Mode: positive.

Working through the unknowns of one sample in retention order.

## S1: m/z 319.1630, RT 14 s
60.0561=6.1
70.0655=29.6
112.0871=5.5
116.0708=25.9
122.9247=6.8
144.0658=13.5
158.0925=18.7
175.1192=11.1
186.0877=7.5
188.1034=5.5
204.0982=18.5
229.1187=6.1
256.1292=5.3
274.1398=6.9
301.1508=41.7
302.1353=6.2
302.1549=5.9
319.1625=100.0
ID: Best ion formula, uncertain: C15H24N2NaO4+. This ion alone may not settle the call.

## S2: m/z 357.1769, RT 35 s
70.0654=100.0 [C4H8N+]
84.0809=18.7 [C5H10N+]
86.0965=6.3 [C5H12N+]
112.0870=38.1 [C5H10N3+]
129.1025=27.9 [C6H13N2O+]
130.0502=6.0 [C5H8NO3+]
134.0967=14.6 [C9H12N+]
147.0766=10.0 [C5H11N2O3+]
162.0914=9.5 [C10H12NO+]
204.1133=7.4 [C11H14N3O+]
205.0973=8.4 [C11H13N2O2+]
206.0815=9.6 [C11H12NO3+]
246.1338=6.9 [C11H20NO5+]
248.1028=11.7 [C12H14N3O3+]
265.1296=99.0 [C12H17N4O3+ (C3H8O3 lost)]
266.1333=15.6
307.1652=10.8
357.1779=55.3 [C15H25N4O6+ (precursor)]
ID: Best ion formula, uncertain: C15H25N4O6+. This ion alone may not settle the call.

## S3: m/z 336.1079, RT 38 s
69.0338=2.7 [C4H5O+]
70.0654=17.7 [C4H8N+]
72.0810=3.2 [C4H10N+]
81.0336=3.0 [C5H5O+]
84.0444=3.3 [C4H6NO+]
84.0809=11.1 [C5H10N+]
86.0965=8.4 [C5H12N+]
120.0446=4.6 [C7H6NO+]
122.0602=3.7 [C7H8NO+]
127.0869=3.4
130.0866=3.6 [C6H12NO2+]
132.1022=4.0
148.0606=3.3 [C5H10NO4+]
152.0706=2.6 [C8H10NO2+]
155.0816=3.4
281.1498=7.5
319.1290=2.9
336.1078=100.0 [C16H18NO7+ (precursor)]
ID: Best ion formula, uncertain: C16H18NO7+. This ion alone may not settle the call.

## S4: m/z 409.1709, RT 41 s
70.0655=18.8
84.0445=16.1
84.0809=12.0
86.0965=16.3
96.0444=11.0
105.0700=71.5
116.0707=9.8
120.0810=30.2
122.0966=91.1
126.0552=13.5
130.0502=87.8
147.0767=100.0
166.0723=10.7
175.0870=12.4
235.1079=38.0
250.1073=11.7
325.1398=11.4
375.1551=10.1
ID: Small ions: 166.0723 C6H8N5O+, 147.0767 C5H11N2O3+, 130.0502 C5H8NO3+, 126.0552 C6H8NO2+, 122.0966 C8H12N+, 120.0810 C8H10N+, 116.0707 C5H10NO2+, 105.0700 C8H9+, 96.0444 C5H6NO+, 86.0965 C5H12N+, 84.0809 C5H10N+, 84.0445 C4H6NO+, 70.0655 C4H8N+.

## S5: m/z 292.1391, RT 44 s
70.0654=24.3 [C4H8N+]
84.0809=20.8 [C5H10N+]
85.0649=62.0 [C5H9O+]
86.0601=15.4 [C4H8NO+]
86.0966=15.8 [C5H12N+]
110.0715=13.5
126.0553=62.7 [C6H8NO2+]
128.0709=11.8 [C6H10NO2+]
132.0659=15.4 [C5H10NO3+]
148.0970=14.8 [C6H14NO3+]
188.0710=12.1 [C11H10NO2+]
210.1128=100.0 [C11H16NO3+ (CH6O4 lost)]
215.1181=12.7
256.1180=33.9 [C12H18NO5+ (2 H2O lost)]
257.1397=24.0
274.1288=17.0 [C12H20NO6+ (H2O lost)]
275.1504=69.1
292.1406=14.8 [C12H22NO7+ (precursor)]
ID: Likely formula C12H21NO7 ([M+H]+, ion C12H22NO7+).

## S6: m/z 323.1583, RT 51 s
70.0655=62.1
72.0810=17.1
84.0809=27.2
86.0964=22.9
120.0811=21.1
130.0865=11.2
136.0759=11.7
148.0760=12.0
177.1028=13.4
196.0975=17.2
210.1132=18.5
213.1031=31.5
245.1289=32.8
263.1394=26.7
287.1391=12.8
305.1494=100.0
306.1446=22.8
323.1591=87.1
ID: Small ions: 136.0759 C8H10NO+, 130.0865 C6H12NO2+, 120.0811 C8H10N+, 86.0964 C5H12N+, 84.0809 C5H10N+, 72.0810 C4H10N+, 70.0655 C4H8N+.

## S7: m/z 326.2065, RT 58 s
70.0654=100.0 [C4H8N+]
72.0810=10.8 [C4H10N+]
84.0809=22.8 [C5H10N+]
86.0965=30.8 [C5H12N+]
98.0601=9.5 [C5H8NO+]
100.0757=12.6 [C5H10NO+]
111.0442=16.4 [C6H7O2+]
116.0708=34.4 [C5H10NO2+]
126.0551=7.0 [C6H8NO2+]
127.0392=9.8 [C6H7O3+]
183.1497=34.3 [C10H19N2O+]
211.1444=36.8 [C11H19N2O2+]
212.1479=6.5
213.1235=84.8 [C10H17N2O3+]
214.1272=8.9
309.1809=8.8 [C16H25N2O4+ (NH3 lost)]
310.2128=15.1
326.2076=13.7 [C16H28N3O4+ (precursor)]
ID: [M+H]+ of C16H27N3O4; a weak lead is Ile-Pro-Pro, CCC(C)C(N)C(=O)N1CCCC1C(=O)N1CCCC1C(=O)O or something close to it. Likely class: Polypeptides.
Structure candidates for C16H27N3O4 [M+H]+, most likely first: Ile-Pro-Pro, CCC(C)C(N)C(=O)N1CCCC1C(=O)N1CCCC1C(=O)O: 0.54; Leu-Pro-Pro, CC(C)CC(N)C(=O)N1CCCC1C(=O)N1CCCC1C(=O)O: 0.13; other: 0.33

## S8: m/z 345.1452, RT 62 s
70.0655=9.5 [C4H8N+]
72.0811=18.2 [C4H10N+]
84.0811=6.6 [C5H10N+]
86.0966=7.8 [C5H12N+]
114.0918=3.9
116.0708=9.3 [C5H10NO2+]
118.0863=11.8 [C5H12NO2+]
119.0495=3.6
130.0656=3.6
130.0868=3.4
132.1023=3.3
136.0761=100.0 [C8H10NO+]
137.0795=9.8
155.1184=3.3
182.0818=6.2 [C9H12NO3+]
183.1137=7.1 [C9H15N2O2+]
201.1242=5.6
345.1473=3.5 [C18H21N2O5+ (precursor)]
ID: [M+H]+ of C18H20N2O5; a weak lead is Tyr-Tyr, NC(Cc1ccc(O)cc1)C(=O)NC(Cc1ccc(O)cc1)C(=O)O or something close to it.
Structure candidates for C18H20N2O5 [M+H]+, most likely first: Tyr-Tyr, NC(Cc1ccc(O)cc1)C(=O)NC(Cc1ccc(O)cc1)C(=O)O: 0.68; other: 0.32
